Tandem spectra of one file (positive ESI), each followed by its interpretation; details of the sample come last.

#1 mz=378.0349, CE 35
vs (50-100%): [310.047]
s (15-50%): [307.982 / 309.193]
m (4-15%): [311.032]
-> Likely inorganic or metal-containing ion. This scan alone may not settle the call. Estimated probability 0.78. Retention time: 45.2 min.

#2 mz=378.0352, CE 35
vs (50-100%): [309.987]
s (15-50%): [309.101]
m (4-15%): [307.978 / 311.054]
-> Likely inorganic or metal-containing ion. Estimated probability 0.65. Retention time: 45.2 min.

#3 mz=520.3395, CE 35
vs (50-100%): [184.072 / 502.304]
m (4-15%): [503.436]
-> Likely the lipid LPC 18:2 (C26H50NO7P, [M+H]+). Estimated probability 0.72. Retention time: 45.1 min.
Peaks: 184.072 = C5H15NO4P+

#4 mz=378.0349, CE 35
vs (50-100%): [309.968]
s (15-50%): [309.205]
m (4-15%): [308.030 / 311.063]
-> Likely inorganic or metal-containing ion. This scan alone may not settle the call. Estimated probability 0.78. Retention time: 45.1 min.

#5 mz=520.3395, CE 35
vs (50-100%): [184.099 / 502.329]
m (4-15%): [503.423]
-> Ion formula probably C26H51NO7P+. This scan alone may not settle the call. Much of the strong signal is not assigned to this ion. Retention time: 45.2 min.

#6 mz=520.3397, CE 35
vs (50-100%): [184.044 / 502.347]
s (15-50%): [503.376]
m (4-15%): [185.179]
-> Ion formula probably C26H51NO7P+. This scan alone may not settle the call. Retention time: 45.2 min.

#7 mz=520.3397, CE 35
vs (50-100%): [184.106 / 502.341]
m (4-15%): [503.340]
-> Ion formula C26H51NO7P+; adduct and structure open. This scan alone may not settle the call. Much of the strong signal is not assigned to this ion. Retention time: 45.2 min.

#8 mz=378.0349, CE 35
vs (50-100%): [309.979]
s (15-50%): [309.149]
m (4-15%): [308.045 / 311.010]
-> Likely inorganic or metal-containing ion. Estimated probability 0.80. Retention time: 45.3 min.

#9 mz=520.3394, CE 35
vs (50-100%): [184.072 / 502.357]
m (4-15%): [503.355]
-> Tentatively the lipid LPC 18:2 (C26H50NO7P, [M+H]+). Estimated probability 0.62. Retention time: 45.3 min.
Peaks: 184.072 = C5H15NO4P+

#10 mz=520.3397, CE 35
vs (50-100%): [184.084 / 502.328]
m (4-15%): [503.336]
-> Ion formula probably C26H51NO7P+. Much of the strong signal is not assigned to this ion. Retention time: 45.2 min.

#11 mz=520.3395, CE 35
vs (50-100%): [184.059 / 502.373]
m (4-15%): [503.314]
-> Tentatively the lipid LPC 18:2 (C26H50NO7P, [M+H]+). This scan alone may not settle the call. Estimated probability 0.67. Retention time: 45.3 min.
Peaks: 184.059 = C8H10NO4+ | 503.314 = C26H48O7P+ loss of NH3

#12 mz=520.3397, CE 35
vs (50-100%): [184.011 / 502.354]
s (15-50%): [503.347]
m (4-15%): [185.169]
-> Ion formula C26H51NO7P+; adduct and structure open. This scan alone may not settle the call. Much of the strong signal is not assigned to this ion. Retention time: 45.2 min.

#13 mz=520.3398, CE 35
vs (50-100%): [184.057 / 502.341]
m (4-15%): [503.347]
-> Ion formula C26H51NO7P+; adduct and structure open. This scan alone may not settle the call. Retention time: 45.2 min.

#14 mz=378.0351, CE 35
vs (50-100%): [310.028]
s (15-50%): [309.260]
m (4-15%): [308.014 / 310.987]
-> Likely inorganic or metal-containing ion. This scan alone may not settle the call. Estimated probability 0.78. Retention time: 45.2 min.

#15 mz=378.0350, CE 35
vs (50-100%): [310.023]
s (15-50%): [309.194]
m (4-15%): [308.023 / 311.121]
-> Likely inorganic or metal-containing ion. This scan alone may not settle the call. Estimated probability 0.78. Retention time: 45.2 min.

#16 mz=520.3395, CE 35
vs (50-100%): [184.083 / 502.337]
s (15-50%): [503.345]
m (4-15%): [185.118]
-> Ion formula C26H51NO7P+; adduct and structure open. This scan alone may not settle the call. Retention time: 45.3 min.

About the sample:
Listed for the study as a whole: Jatropha curcas, blank sample
Mass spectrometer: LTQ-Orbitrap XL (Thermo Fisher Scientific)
Run details: dev stage: stage 1 (female flower-buds); tissue: fruit; isolate: KDRI2022_SE15_JC0001; organism: Jatropha curcas
Data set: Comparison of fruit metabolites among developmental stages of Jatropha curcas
